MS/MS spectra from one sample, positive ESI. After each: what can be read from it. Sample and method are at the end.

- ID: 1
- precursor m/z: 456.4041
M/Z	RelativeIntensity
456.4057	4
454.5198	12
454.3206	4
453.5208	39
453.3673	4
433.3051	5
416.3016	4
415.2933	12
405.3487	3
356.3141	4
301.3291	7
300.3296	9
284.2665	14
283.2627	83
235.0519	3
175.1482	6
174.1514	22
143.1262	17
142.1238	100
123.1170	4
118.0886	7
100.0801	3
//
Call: Best ion formula, uncertain: C27H54NO4+. A better scan would help confirm this. Eluted at 8.7 min.

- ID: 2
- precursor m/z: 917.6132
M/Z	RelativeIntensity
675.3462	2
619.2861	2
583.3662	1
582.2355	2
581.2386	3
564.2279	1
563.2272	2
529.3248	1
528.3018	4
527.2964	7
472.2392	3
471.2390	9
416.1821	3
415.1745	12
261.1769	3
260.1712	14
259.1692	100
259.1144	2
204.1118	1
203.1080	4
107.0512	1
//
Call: [M+H]+ of C56H84O10, probably CC(C)(C)c1cc(CCC(=O)OCC(CO)(COC(=O)CCc2cc(C(C)(C)C)c(O)c(C(C)(C)C)c2)COC(=O)CCc2cc(C(C)(C)C)c(O)c(C(C)(C)C)c2)cc(C(C)(C)C)c1O. (p = 0.71). Eluted at 8.7 min.
Fragment ions: 471.2390: C27H35O7+; 415.1745: C23H27O7+; 259.1692: C17H23O2+; 203.1080: C13H15O2+
Chance of each structure for C56H84O10 [M+H]+: CC(C)(C)c1cc(CCC(=O)OCC(CO)(COC(=O)CCc2cc(C(C)(C)C)c(O)c(C(C)(C)C)c2)COC(=O)CCc2cc(C(C)(C)C)c(O)c(C(C)(C)C)c2)cc(C(C)(C)C)c1O: 71%; other: 29%

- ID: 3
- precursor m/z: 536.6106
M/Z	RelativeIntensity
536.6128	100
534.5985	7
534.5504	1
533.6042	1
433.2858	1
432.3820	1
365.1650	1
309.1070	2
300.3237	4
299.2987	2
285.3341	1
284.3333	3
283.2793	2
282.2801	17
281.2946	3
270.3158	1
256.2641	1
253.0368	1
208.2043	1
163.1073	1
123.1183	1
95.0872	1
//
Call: Best ion formula, uncertain: C37H78N+. A better scan would help confirm this. Eluted at 8.7 min.

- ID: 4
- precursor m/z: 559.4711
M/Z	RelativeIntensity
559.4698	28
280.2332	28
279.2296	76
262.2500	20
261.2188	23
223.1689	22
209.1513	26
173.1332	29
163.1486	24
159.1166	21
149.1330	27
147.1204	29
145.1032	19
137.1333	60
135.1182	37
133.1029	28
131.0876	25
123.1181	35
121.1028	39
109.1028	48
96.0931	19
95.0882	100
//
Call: Best ion formula, uncertain: C36H63O4+. A better scan would help confirm this. Eluted at 8.8 min.

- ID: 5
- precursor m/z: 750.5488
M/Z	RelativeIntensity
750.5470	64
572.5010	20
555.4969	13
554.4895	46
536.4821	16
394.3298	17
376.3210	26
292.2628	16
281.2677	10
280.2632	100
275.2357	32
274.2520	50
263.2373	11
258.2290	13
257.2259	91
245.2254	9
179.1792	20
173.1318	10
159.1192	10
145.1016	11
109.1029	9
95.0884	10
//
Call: Likely the lipid HexCer 35:2;O3 (C41H77NO9, [M+Na]+). A better scan would help confirm this. (p = 0.74). Eluted at 8.8 min.
Fragment ions: 750.5470: precursor; 555.4969: C34H67O5+; 554.4895: C35H65NNaO2+; 536.4821: C35H63NNaO+; 280.2632: C18H34NO+; 263.2373: C18H31O+; 257.2259: C19H29+; 179.1792: C13H23+; 173.1318: C13H17+; 145.1016: C11H13+

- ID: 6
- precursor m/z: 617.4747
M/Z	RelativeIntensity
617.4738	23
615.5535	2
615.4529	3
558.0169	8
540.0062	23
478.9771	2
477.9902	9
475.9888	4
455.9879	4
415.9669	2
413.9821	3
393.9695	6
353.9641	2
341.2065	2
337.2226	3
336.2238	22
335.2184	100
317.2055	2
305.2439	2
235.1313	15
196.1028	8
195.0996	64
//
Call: C36H66NaO6+; most likely C36H66O6 as [M+Na]+. No structure assigned. Class: Fatty Acyls. (p = 0.89). Eluted at 8.8 min.
Fragment ions: 617.4738: precursor; 335.2184: C18H32NaO4+; 195.0996: C9H16NaO3+

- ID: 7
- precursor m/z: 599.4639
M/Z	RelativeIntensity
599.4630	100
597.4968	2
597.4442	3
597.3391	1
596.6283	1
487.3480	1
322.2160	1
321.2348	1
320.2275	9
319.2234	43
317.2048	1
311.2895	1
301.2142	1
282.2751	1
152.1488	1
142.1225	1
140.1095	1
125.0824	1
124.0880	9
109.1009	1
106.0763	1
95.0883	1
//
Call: C36H64NaO5+; most likely C36H64O5 as [M+Na]+. No structure assigned. (p = 0.75). Eluted at 8.8 min.
Fragment ions: 599.4630: precursor; 319.2234: C18H32NaO3+

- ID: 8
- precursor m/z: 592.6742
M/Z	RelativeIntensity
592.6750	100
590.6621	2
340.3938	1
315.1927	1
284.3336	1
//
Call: The ion is C41H86N+. Eluted at 8.9 min.

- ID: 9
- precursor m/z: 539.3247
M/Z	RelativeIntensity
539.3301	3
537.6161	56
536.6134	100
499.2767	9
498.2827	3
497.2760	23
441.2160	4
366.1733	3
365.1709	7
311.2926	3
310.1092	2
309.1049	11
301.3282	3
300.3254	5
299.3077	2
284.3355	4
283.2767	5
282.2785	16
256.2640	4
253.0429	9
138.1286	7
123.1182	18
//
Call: The ion is C31H49NaO4P+. This ion alone may not settle the call. Much of the strong signal is not assigned to this ion. Eluted at 8.9 min.

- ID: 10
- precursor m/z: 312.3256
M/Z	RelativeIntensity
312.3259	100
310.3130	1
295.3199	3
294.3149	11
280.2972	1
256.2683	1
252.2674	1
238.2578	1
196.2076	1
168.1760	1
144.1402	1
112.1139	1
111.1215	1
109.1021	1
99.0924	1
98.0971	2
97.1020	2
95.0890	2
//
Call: C20H42NO+; most likely C20H41NO as [M+H]+. No structure assigned. (p = 0.88). Eluted at 8.9 min.
Fragment ions: 312.3259: precursor; 294.3149: C20H40N+ (loss of H2O); 252.2674: C17H34N+ (loss of C3H8O); 109.1021: C8H13+; 98.0971: C6H12N+; 97.1020: C7H13+

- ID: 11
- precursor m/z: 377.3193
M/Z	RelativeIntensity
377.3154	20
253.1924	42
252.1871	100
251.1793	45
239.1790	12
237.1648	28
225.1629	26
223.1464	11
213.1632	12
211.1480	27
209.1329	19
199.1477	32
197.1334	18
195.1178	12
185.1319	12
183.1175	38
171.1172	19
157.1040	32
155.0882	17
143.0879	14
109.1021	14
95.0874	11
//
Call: Best ion formula, uncertain: C28H41+. (p = 0.73). Eluted at 9.0 min.
Fragment ions: 252.1871: C19H24+•; 251.1793: C19H23+; 239.1790: C18H23+; 237.1648: C18H21+; 225.1629: C17H21+; 213.1632: C16H21+; 211.1480: C16H19+; 209.1329: C16H17+; 199.1477: C15H19+; 197.1334: C15H17+; 195.1178: C15H15+; 185.1319: C14H17+; 183.1175: C14H15+; 171.1172: C13H15+; 109.1021: C8H13+
Chance of each structure: CC(C)C(C)C=CC(C)C1CC=C2C3=C(CCC21C)C1(C)CCC(O)CC1=CC3 as [M+H-H2O]+: 8%; CC(C)C(C)C=CC(C)C1CCC2C3=CC=C4C=CCCC4(C)C3=CCC21C as [M+H]+: 7%; other: 85%

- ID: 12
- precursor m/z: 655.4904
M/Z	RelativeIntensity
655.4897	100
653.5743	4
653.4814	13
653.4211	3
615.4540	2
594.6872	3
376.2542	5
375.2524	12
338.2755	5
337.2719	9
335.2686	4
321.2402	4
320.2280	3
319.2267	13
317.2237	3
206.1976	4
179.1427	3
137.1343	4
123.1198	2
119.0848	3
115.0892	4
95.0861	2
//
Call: Best ion formula, uncertain: C39H68NaO6+. The call may need more than this one scan. Eluted at 9.0 min.

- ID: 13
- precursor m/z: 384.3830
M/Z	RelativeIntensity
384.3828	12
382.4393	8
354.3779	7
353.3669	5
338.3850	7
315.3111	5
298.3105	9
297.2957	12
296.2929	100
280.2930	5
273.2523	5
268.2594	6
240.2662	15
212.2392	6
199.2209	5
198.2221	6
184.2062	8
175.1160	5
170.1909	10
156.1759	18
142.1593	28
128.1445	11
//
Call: C24H50NO2+; most likely C24H49NO2 as [M+H]+. No structure assigned. (p = 0.83). Eluted at 9.0 min.
Fragment ions: 384.3828: precursor; 298.3105: C19H40NO+ (loss of C5H10O); 296.2929: C19H38NO+ (loss of C5H12O); 198.2221: C13H28N+; 184.2062: C12H26N+; 170.1909: C11H24N+; 142.1593: C9H20N+; 128.1445: C8H18N+
Chance of each structure for C24H49NO2 [M+H]+: 4-methyl-2-(octadecylamino)pentanoic acid, CCCCCCCCCCCCCCCCCCNC(CC(C)C)C(=O)O: 5%; 3-methyl-2-(octadecylamino)pentanoic acid, CCCCCCCCCCCCCCCCCCNC(C(=O)O)C(C)CC: 5%; other: 90%

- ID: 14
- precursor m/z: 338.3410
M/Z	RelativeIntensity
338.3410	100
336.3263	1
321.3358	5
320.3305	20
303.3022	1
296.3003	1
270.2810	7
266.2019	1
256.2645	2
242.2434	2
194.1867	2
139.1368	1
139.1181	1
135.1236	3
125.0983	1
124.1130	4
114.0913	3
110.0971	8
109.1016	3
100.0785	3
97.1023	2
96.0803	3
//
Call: The ion is C22H44NO+. A better scan would help confirm this. (p = 0.92). Eluted at 9.1 min.
Fragment ions: 338.3410: precursor; 320.3305: C22H42N+ (loss of H2O); 256.2645: C16H34NO+ (loss of C6H10); 124.1130: C8H14N+; 114.0913: C6H12NO+; 110.0971: C7H12N+; 109.1016: C8H13+; 97.1023: C7H13+; 96.0803: C6H10N+

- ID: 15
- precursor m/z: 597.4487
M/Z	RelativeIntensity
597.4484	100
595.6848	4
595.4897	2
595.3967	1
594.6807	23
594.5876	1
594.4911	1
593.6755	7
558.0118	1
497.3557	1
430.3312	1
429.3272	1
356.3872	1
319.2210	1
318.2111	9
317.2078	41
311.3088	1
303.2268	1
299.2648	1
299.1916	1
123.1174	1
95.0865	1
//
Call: Best ion formula, uncertain: C36H62NaO5+. (p = 0.61). Eluted at 9.1 min.
Fragment ions: 597.4484: precursor; 317.2078: C18H30NaO3+

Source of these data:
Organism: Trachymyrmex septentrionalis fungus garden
Acquired on: maXis
Extract: dichloromethane:methanol 2:1
Material: ant trash material
Method: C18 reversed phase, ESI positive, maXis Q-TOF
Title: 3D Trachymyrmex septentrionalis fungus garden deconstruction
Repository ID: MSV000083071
